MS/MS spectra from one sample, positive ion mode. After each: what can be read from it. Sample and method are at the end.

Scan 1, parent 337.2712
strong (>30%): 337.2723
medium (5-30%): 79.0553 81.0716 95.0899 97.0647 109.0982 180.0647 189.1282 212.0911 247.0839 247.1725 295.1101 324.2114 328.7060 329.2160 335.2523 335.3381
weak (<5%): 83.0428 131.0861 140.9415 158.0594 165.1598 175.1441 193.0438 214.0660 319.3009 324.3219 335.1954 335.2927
Ion formula probably C21H37O3+. This scan alone may not settle the call. Retention time: 8.9 min.

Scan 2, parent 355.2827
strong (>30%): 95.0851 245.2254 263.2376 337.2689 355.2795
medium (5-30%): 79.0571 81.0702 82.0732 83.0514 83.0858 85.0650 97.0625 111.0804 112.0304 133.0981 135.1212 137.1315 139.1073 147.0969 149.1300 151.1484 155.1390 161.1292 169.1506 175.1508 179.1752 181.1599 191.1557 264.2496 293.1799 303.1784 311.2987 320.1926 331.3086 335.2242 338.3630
Probably MG 18:2, C21H38O4, as [M+H]+. Retention time: 9.0 min.

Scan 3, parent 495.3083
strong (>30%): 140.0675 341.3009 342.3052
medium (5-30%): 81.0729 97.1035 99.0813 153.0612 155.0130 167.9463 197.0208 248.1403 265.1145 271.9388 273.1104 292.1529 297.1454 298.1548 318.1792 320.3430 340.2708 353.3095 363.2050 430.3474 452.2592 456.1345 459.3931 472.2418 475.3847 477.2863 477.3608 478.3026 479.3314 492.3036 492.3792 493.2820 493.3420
Ion formula probably C24H48O8P+. This scan alone may not settle the call. Retention time: 8.9 min.

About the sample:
Sample origin: Mus musculus
Acquired on: maXis
Preparation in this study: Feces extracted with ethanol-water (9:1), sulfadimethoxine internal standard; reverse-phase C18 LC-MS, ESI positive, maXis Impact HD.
Material: feces
Genotype: Iga knockout
Health: FVB, NASH driven HCC, no IgA
Treatment: high-fat diet
Extract: ethanol-water (9:1)
Method: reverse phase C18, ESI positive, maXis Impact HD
Strain: FVB
Time: 5 months
Antibiotics: none
Data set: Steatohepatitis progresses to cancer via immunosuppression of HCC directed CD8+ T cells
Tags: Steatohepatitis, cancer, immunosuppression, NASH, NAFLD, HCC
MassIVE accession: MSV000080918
